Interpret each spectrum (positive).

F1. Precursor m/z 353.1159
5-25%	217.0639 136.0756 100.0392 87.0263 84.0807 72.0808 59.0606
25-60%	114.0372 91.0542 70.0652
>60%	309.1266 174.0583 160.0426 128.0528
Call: Tentatively Benzylpenicilloic acid, CC1(C)SC(C(NC(=O)Cc2ccccc2)C(=O)O)NC1C(=O)O (C16H20N2O5S, [M+H]+). tR 122 s.
Structure candidates for C16H20N2O5S [M+H]+, most likely first: Benzylpenicilloic acid, CC1(C)SC(C(NC(=O)Cc2ccccc2)C(=O)O)NC1C(=O)O, p=0.68; CC1(C)C(C(=O)O)N2C(=O)C(NC(=O)Cc3ccccc3)C2[SH]1O, p=0.07; not listed, p=0.25

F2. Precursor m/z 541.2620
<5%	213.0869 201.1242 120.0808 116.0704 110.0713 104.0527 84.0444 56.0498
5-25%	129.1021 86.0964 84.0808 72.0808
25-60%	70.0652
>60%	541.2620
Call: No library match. No confident formula. Small ions: 86.0964 C5H12N+, 84.0808 C5H10N+, 70.0652 C4H8N+. Commonly read as 86.0964 (leucine or isoleucine immonium), 84.0808 (lysine or pipecolate immonium), 70.0652 (proline immonium), though other structures fit. tR 137 s.

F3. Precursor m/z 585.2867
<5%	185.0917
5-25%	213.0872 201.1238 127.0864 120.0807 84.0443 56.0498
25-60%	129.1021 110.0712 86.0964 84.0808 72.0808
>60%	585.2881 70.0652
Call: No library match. No confident formula. Small ions: 86.0964 C5H12N+, 84.0808 C5H10N+, 70.0652 C4H8N+. Commonly read as 86.0964 (leucine or isoleucine immonium), 84.0808 (lysine or pipecolate immonium), 70.0652 (proline immonium), though other structures fit. tR 138 s.

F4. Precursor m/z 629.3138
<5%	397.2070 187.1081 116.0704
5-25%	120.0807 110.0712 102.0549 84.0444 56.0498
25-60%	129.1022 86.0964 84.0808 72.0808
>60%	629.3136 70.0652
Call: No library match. Candidate ion formulas, none certain: C27H45N6O11+ (94% of fragment height). Small ions: 86.0964 C5H12N+, 84.0808 C5H10N+, 70.0652 C4H8N+. Commonly read as 84.0808 (lysine or pipecolate immonium), 70.0652 (proline immonium), though other structures fit. tR 139 s.

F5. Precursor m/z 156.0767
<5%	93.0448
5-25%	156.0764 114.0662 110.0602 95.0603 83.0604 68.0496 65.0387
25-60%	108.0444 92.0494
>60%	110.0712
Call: Likely histidine, NC(Cc1c[nH]cn1)C(=O)O (C6H9N3O2, [M+H]+). tR 142 s.
Structure candidates for C6H9N3O2 [M+H]+, most likely first: histidine, NC(Cc1c[nH]cn1)C(=O)O, p=0.82; not listed, p=0.18

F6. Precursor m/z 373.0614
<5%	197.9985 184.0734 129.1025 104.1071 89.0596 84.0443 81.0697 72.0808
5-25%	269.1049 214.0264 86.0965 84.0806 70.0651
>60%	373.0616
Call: [M+K]+ of C16H18N2O4S; probably Penicillin G, CC1(C)SC2C(NC(=O)Cc3ccccc3)C(=O)N2C1C(=O)O or a near isomer. This ion alone may not settle the call. tR 143 s.

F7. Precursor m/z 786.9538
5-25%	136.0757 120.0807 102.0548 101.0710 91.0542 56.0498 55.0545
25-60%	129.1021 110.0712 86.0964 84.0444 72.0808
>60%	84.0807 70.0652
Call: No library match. No confident formula. Small ions: 86.0964 C5H12N+, 84.0807 C5H10N+, 70.0652 C4H8N+. Commonly read as 86.0964 (leucine or isoleucine immonium), 84.0807 (lysine or pipecolate immonium), 70.0652 (proline immonium), though other structures fit. tR 144 s.

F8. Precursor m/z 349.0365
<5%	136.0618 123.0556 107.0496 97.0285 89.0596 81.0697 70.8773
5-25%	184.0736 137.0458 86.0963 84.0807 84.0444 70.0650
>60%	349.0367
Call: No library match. Candidate ion formulas, none certain: C10H14N4O6PS+ (84% of fragment height). Small ions: 137.0458 C5H5N4O+, 86.0963 C5H12N+, 70.0650 C4H8N+. Commonly read as 70.0650 (proline immonium), though other structures fit. tR 144 s.

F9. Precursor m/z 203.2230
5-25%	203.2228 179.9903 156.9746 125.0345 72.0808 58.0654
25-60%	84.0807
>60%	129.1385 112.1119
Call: Composition C10H27N4+; not identified further. Class: Organonitrogen compounds. tR 145 s.

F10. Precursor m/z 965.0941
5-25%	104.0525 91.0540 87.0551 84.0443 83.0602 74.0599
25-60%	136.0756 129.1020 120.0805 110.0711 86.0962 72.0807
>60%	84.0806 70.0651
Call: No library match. No confident formula. Small ions: 129.1020 C6H13N2O+, 84.0806 C5H10N+, 70.0651 C4H8N+. Commonly read as 84.0806 (lysine or pipecolate immonium), 70.0651 (proline immonium), though other structures fit. tR 146 s.

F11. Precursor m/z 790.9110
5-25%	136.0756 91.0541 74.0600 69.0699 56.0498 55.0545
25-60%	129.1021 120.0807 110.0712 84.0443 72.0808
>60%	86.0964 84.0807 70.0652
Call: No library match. No confident formula. Small ions: 86.0964 C5H12N+, 84.0807 C5H10N+, 70.0652 C4H8N+. Commonly read as 86.0964 (leucine or isoleucine immonium), 84.0807 (lysine or pipecolate immonium), 70.0652 (proline immonium), though other structures fit. tR 147 s.

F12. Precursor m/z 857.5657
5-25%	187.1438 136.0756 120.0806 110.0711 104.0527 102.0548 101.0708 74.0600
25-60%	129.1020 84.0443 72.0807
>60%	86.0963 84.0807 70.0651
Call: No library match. No confident formula. Small ions: 86.0963 C5H12N+, 84.0807 C5H10N+, 70.0651 C4H8N+. Commonly read as 86.0963 (leucine or isoleucine immonium), 84.0807 (lysine or pipecolate immonium), 70.0651 (proline immonium), though other structures fit. tR 148 s.

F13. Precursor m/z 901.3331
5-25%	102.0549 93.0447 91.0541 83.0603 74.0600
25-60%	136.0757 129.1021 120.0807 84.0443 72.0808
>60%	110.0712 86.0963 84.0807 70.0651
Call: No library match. No confident formula. Small ions: 110.0712 C5H8N3+, 84.0807 C5H10N+, 70.0651 C4H8N+. Commonly read as 110.0712 (histidine immonium), 84.0807 (lysine or pipecolate immonium), 70.0651 (proline immonium), though other structures fit. tR 148 s.

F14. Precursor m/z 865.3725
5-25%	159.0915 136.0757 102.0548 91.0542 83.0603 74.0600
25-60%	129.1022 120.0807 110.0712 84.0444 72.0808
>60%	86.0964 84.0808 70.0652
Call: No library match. No confident formula. Small ions: 86.0964 C5H12N+, 84.0808 C5H10N+, 70.0652 C4H8N+. Commonly read as 86.0964 (leucine or isoleucine immonium), 84.0808 (lysine or pipecolate immonium), 70.0652 (proline immonium), though other structures fit. tR 148 s.

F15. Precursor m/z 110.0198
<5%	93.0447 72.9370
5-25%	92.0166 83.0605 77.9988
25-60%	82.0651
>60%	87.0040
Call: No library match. No confident formula. tR 149 s.

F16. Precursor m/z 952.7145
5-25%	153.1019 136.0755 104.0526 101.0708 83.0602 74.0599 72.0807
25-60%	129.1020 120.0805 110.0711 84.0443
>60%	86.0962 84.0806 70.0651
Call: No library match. No confident formula. Small ions: 86.0962 C5H12N+, 84.0806 C5H10N+, 70.0651 C4H8N+. Commonly read as 86.0962 (leucine or isoleucine immonium), 84.0806 (lysine or pipecolate immonium), 70.0651 (proline immonium), though other structures fit. tR 149 s.

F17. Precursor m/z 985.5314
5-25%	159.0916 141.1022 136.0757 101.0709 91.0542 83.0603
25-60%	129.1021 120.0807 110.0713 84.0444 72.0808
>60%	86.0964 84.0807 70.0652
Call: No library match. No confident formula. Small ions: 86.0964 C5H12N+, 84.0807 C5H10N+, 70.0652 C4H8N+. Commonly read as 86.0964 (leucine or isoleucine immonium), 84.0807 (lysine or pipecolate immonium), 70.0652 (proline immonium), though other structures fit. tR 149 s.

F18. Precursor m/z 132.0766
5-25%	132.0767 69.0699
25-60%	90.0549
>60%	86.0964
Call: Composition C4H10N3O2+; not identified further. Much of the strong signal is not assigned to this ion. tR 149 s.

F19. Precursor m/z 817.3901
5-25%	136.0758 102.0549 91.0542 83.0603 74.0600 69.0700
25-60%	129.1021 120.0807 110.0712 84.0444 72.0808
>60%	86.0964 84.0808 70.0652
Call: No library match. No confident formula. Small ions: 86.0964 C5H12N+, 84.0808 C5H10N+, 70.0652 C4H8N+. Commonly read as 86.0964 (leucine or isoleucine immonium), 84.0808 (lysine or pipecolate immonium), 70.0652 (proline immonium), though other structures fit. tR 150 s.

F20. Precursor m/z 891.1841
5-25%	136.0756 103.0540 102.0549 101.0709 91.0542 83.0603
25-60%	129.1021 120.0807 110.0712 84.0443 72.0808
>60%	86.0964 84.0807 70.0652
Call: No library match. No confident formula. Small ions: 86.0964 C5H12N+, 84.0807 C5H10N+, 70.0652 C4H8N+. Commonly read as 86.0964 (leucine or isoleucine immonium), 84.0807 (lysine or pipecolate immonium), 70.0652 (proline immonium), though other structures fit. tR 151 s.

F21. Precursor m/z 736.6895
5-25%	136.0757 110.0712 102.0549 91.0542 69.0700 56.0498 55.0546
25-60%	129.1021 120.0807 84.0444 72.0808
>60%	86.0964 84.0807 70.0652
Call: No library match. Candidate ion formulas, none certain: C45H90N3O4+ (100% of fragment height). Small ions: 86.0964 C5H12N+, 84.0807 C5H10N+, 70.0652 C4H8N+. Commonly read as 86.0964 (leucine or isoleucine immonium), 84.0807 (lysine or pipecolate immonium), 70.0652 (proline immonium), though other structures fit. tR 152 s.

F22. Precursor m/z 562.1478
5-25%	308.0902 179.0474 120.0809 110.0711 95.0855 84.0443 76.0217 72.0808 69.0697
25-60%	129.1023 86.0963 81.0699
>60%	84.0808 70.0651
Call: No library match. Candidate ion formulas, none certain: C25H28N3O10S+ (88% of fragment height). Small ions: 86.0963 C5H12N+, 84.0808 C5H10N+, 70.0651 C4H8N+. Commonly read as 84.0808 (lysine or pipecolate immonium), 70.0651 (proline immonium), though other structures fit. tR 153 s.

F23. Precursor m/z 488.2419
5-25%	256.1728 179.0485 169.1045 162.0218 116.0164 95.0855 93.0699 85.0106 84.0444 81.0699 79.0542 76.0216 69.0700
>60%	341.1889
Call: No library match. Candidate ion formulas, none certain: C22H38N3O7S+ (100% of fragment height). The first would be C22H37N3O7S as [M+H]+. Small ions: 93.0699 C7H9+, 84.0444 C4H6NO+, 81.0699 C6H9+. tR 154 s.

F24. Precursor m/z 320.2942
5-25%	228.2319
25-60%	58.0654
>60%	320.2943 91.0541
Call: Likely formula C21H38NO ([M]+, ion C21H38NO+). Class: Benzene and substituted derivatives. tR 155 s.
Structure candidates for C21H38NO [M]+, most likely first: benzyl-(2-hydroxydodecyl)-dimethylazanium, CCCCCCCCCCC(O)C[N+](C)(C)Cc1ccccc1, p=0.30; benzyl-(11-hydroxydodecyl)-dimethylazanium, CC(O)CCCCCCCCCC[N+](C)(C)Cc1ccccc1, p=0.11; benzyl-(12-hydroxydodecyl)-dimethylazanium, C[N+](C)(CCCCCCCCCCCCO)Cc1ccccc1, p=0.04; benzyl-(7-hydroxydodecyl)-dimethylazanium, CCCCCC(O)CCCCCC[N+](C)(C)Cc1ccccc1, p=0.04; not listed, p=0.51

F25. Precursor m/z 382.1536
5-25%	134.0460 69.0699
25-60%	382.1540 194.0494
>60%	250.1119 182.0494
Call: Likely CSc1nc(NCC=C(C)C)c2ncn(C3OC(CO)C(O)C3O)c2n1 (C16H23N5O4S, [M+H]+). tR 155 s.
Structure candidates for C16H23N5O4S [M+H]+, most likely first: CSc1nc(NCC=C(C)C)c2ncn(C3OC(CO)C(O)C3O)c2n1, p=0.78; not listed, p=0.22

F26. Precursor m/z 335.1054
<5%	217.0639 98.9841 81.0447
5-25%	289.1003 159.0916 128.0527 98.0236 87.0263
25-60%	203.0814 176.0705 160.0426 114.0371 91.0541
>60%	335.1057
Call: [M+H]+ of C16H18N2O4S; probably Penicillin G, CC1(C)SC2C(NC(=O)Cc3ccccc3)C(=O)N2C1C(=O)O or a near isomer. tR 156 s.
Structure candidates for C16H18N2O4S [M+H]+, most likely first: Penicillin G, CC1(C)SC2C(NC(=O)Cc3ccccc3)C(=O)N2C1C(=O)O, p=0.82; not listed, p=0.18

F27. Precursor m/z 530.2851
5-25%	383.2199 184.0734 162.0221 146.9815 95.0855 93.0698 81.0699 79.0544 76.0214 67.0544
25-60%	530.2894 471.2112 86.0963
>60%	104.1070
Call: Likely formula C24H46NO8P ([M+Na]+, ion C24H46NNaO8P+). tR 159 s.

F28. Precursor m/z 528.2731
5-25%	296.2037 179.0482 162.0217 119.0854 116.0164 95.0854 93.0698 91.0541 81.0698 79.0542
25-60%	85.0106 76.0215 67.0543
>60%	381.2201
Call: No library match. Candidate ion formulas, none certain: C25H42N3O7S+ (100% of fragment height). Small ions: 91.0541 C7H7+, 81.0698 C6H9+, 67.0543 C5H7+. Commonly read as 91.0541 (benzyl or tropylium), though other structures fit. tR 160 s.

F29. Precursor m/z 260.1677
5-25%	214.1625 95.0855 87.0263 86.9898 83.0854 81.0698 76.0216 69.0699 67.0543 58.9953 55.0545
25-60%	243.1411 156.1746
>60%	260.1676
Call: Tentatively 2-nonyl-1,3-thiazolidine-4-carboxylic acid, CCCCCCCCCC1NC(C(=O)O)CS1 (C13H25NO2S, [M+H]+). tR 162 s.
Structure candidates for C13H25NO2S [M+H]+, most likely first: 2-nonyl-1,3-thiazolidine-4-carboxylic acid, CCCCCCCCCC1NC(C(=O)O)CS1, p=0.57; not listed, p=0.43

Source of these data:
Sample origin: Mus musculus
Instrument: Q Exactive
Preparation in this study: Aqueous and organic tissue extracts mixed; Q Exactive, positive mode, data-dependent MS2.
Extract: aqueous and organic extracts mixed
Material: oesophagus tissue
Method: Q Exactive, positive mode, ddMS2
Data set: Mice GIMap Oesophagus Positive
